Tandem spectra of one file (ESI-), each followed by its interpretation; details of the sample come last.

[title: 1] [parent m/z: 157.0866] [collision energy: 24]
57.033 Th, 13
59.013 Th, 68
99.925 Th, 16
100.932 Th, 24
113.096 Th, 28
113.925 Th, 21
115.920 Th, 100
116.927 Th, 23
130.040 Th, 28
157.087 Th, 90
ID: No formula scored well. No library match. The spectrum may be mixed. RT 0.6 min.

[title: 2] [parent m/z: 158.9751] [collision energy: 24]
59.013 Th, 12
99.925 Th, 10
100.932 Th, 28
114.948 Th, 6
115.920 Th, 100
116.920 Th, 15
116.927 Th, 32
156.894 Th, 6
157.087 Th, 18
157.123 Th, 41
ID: Likely inorganic or metal-containing ion. (p = 0.80). RT 0.2 min.

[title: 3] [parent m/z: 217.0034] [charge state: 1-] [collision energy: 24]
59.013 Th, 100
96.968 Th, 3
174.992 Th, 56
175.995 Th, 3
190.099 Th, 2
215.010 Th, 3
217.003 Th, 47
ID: Neutral losses: C2H2O to 174.992. Tentative formulas, best first: C4H11O6P2- 0.77. Top candidate: [M-H]- of C4H12O6P2. If C4H11O6P2-: peaks explained: 174.992 C2H9O5P2-, 59.013 C2H3O2-. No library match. RT 0.4 min.

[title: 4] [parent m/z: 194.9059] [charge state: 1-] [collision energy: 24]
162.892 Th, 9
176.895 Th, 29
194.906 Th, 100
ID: Likely inorganic or metal-containing ion. This scan alone may not settle the call. (p = 0.78). RT 0.6 min.

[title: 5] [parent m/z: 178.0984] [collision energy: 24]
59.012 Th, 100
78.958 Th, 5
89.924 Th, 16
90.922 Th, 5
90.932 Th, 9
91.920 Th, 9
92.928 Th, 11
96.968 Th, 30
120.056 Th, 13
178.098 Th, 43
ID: Tentative formulas, best first: C9H12N3O- 0.36. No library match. The spectrum may be mixed. RT 0.6 min.

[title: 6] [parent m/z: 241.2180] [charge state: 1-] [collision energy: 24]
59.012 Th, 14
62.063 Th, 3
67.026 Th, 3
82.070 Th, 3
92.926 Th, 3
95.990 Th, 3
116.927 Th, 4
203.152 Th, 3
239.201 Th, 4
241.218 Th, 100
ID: Tentative composition C15H29O2-. This scan alone may not settle the call. RT 0.4 min.

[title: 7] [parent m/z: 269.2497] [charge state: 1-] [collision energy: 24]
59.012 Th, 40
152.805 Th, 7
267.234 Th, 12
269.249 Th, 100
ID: Tentative composition C17H33O2-. The spectrum may be mixed. RT 0.6 min.

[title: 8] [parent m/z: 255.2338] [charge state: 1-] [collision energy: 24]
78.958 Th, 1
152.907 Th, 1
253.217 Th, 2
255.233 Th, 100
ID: Tentative composition C16H31O2-. RT 0.7 min.

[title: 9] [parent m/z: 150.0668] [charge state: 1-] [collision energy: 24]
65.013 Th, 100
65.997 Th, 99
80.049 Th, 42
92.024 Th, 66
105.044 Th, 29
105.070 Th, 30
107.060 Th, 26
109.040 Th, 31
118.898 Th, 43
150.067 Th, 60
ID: Neutral losses: HNCO to 107.060. Tentative formulas, best first: C7H8N3O- 0.84. Top candidate: [M-H]- of C7H9N3O. If C7H8N3O-: peaks explained: 109.040 C5H5N2O-, 92.024 C4H2N3-, 80.049 C5H6N-, 65.997 C3NO-, 65.013 C3HN2-. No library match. RT 0.2 min.

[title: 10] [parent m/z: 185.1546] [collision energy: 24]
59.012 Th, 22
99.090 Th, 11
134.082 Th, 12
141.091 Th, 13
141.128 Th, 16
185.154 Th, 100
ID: Tentative composition C11H21O2-. (p = 0.89) The spectrum may be mixed. RT 0.4 min.
Peak formulas, by exact mass: 59.012: C2H3O2-; 141.091: C8H13O2-; 141.128: C9H17O-; 185.154: C11H21O2- precursor
Structure candidates for C11H22O2 [M-H]-, most likely first: 0.08 CCC(C)CC(C)CC(C)C(=O)O; 0.06 Nonyl acetate, CCCCCCCCCOC(C)=O; 0.05 CCC(C)CCC(C(=O)O)C(C)C (in silico); 0.81 none of these

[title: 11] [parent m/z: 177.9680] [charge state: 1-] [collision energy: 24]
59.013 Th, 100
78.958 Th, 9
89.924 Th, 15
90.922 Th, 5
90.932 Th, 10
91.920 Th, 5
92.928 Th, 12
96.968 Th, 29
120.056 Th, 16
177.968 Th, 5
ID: Likely inorganic or metal-containing ion. (p = 0.80). RT 0.4 min.

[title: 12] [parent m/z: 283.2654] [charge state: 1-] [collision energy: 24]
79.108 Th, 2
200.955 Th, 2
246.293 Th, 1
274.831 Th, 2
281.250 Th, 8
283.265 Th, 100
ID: Tentative composition C18H35O2-. RT 0.7 min.

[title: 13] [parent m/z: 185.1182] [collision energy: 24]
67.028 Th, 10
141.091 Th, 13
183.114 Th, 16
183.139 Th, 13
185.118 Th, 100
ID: Tentative composition C10H17O3-. The spectrum may be mixed. RT 0.3 min.

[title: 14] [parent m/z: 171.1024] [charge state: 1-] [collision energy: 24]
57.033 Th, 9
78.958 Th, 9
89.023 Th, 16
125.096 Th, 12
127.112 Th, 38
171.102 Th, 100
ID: Tentative composition C9H15O3-. (p = 0.75). RT 0.6 min.
Peak formulas, by exact mass: 57.033: C3H5O-; 89.023: C3H5O3-; 127.112: C8H15O-; 171.102: C9H15O3- precursor

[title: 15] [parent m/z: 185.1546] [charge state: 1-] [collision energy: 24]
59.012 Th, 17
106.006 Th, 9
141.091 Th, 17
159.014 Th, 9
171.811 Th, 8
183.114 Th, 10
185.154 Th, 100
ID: Tentative composition C11H21O2-. This scan alone may not settle the call. The spectrum may be mixed. RT 0.2 min.

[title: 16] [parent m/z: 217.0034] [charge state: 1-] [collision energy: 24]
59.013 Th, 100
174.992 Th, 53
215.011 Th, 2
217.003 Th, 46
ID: Neutral losses: C2H2O to 174.992. Tentative formulas, best first: C4H11O6P2- 0.64. Top candidate: [M-H]- of C4H12O6P2. If C4H11O6P2-: fragment formulas: 174.992 C2H9O5P2-, 59.013 C2H3O2-. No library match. RT 0.6 min.

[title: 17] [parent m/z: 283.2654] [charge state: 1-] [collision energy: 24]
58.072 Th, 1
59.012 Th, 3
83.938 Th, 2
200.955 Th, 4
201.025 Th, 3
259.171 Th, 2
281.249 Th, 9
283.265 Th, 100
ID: C18H35O2-; most likely C18H36O2 as [M-H]-. No structure assigned. RT 0.5 min.

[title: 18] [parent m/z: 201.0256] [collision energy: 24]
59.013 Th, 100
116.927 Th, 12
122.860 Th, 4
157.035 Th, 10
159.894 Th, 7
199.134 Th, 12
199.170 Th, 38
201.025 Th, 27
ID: Neutral losses: CO2 to 157.035. No formula scored well. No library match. RT 0.2 min.

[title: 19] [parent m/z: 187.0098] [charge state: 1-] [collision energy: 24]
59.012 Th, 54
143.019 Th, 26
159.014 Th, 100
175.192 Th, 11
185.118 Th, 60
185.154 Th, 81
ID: Neutral losses: CO to 159.014. No formula scored well. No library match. RT 0.5 min.

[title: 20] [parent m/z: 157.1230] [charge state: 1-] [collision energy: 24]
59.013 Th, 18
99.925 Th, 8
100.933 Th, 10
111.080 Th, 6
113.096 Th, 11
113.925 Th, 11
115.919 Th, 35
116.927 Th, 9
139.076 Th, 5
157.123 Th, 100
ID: No formula scored well. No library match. The spectrum may be mixed. RT 0.4 min.

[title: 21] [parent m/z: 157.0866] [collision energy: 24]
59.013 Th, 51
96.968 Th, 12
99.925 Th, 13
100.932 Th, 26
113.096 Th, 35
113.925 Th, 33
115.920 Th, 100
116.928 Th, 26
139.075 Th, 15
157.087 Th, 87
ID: Neutral losses: CO2 to 113.096. No formula scored well. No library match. The spectrum may be mixed. RT 0.4 min.

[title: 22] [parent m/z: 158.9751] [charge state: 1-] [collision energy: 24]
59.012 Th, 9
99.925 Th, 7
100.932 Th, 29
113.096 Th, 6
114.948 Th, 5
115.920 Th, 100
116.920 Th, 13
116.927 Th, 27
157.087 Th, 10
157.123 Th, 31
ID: Likely inorganic or metal-containing ion. (p = 0.80). RT 0.4 min.

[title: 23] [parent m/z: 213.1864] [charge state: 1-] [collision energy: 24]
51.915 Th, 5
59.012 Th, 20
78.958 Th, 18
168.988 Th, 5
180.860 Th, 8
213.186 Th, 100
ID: Tentative composition C13H25O2-. This scan alone may not settle the call. RT 0.6 min.

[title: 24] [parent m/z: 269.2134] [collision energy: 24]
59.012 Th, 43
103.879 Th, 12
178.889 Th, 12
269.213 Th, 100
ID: Tentative composition C16H29O3-. This scan alone may not settle the call. The spectrum may be mixed. RT 0.4 min.

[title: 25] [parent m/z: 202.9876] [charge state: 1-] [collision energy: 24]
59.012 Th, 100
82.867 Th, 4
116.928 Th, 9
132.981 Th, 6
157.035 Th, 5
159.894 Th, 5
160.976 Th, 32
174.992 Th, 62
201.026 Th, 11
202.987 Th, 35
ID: Neutral losses: CO to 174.992, C2H2O to 160.976. No formula scored well. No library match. RT 0.7 min.

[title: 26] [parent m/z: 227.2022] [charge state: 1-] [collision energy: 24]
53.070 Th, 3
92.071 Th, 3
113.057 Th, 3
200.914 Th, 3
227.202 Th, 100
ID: Tentative composition C14H27O2-. This scan alone may not settle the call. RT 0.4 min.

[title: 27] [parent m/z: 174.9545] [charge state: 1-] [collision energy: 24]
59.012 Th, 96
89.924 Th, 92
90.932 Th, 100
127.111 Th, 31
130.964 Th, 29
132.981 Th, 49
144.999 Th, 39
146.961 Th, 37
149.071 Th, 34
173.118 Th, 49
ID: Likely inorganic or metal-containing ion. (p = 0.80) The spectrum may be mixed. RT 0.4 min.

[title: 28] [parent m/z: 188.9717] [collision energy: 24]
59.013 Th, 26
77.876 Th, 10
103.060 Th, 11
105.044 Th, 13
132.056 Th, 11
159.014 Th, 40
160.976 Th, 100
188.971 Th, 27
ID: Neutral losses: CO to 160.976. No formula scored well. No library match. RT 0.7 min.

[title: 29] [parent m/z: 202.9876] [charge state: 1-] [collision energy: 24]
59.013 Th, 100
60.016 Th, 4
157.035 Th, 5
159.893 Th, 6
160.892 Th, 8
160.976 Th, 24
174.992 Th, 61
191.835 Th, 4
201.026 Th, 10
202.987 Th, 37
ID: Neutral losses: CO to 174.992, C2H2O to 160.976. Tentative formulas, best first: C3H9O6P2- 0.31. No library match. RT 0.4 min.

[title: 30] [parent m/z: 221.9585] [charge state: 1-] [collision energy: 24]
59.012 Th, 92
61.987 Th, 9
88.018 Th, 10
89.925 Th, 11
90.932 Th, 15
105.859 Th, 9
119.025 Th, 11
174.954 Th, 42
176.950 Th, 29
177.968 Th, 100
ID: Likely inorganic or metal-containing ion. (p = 0.80). RT 0.6 min.

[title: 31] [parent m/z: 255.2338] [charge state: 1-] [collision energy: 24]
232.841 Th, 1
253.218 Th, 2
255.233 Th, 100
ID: The ion is C16H31O2-. This scan alone may not settle the call. RT 0.3 min.

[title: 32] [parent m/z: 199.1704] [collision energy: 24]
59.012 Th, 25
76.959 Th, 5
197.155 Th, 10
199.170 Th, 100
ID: The ion is C12H23O2-. RT 0.4 min.

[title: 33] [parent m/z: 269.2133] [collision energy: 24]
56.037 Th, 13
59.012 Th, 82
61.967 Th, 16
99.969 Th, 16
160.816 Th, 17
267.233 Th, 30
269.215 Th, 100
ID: Tentative composition C16H29O3-. This scan alone may not settle the call. The spectrum may be mixed. RT 0.3 min.

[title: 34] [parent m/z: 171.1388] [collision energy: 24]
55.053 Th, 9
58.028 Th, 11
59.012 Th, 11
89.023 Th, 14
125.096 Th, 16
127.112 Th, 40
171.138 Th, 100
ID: Tentative composition C10H19O2-. This scan alone may not settle the call. (p = 0.69) The spectrum may be mixed. RT 0.5 min.
Peak formulas, by exact mass: 125.096: C8H13O-; 127.112: C8H15O-; 171.138: C10H19O2- precursor

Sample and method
Species: Homo sapiens
Mass spectrometer: Thermo Q Exactive Orbitrap
Study design: Untargeted lipidomics of three human cell types (THP1, K562 and mobilized peripheral blood CD34+ cells) at baseline, focusing on phospholipids relevant to endosomal antiviral immunity. The design compares cell types, each with three replicates, in both ionisation polarities.
Strain: mobilized peripheral blood CD34+ cells
Material: cultured cells
Run details: chromatography: Reversed phase; ACQUITY UPLC HSS T3 (150 x 2.1mm,1.8um); group: mPB-CD34+
Dataset: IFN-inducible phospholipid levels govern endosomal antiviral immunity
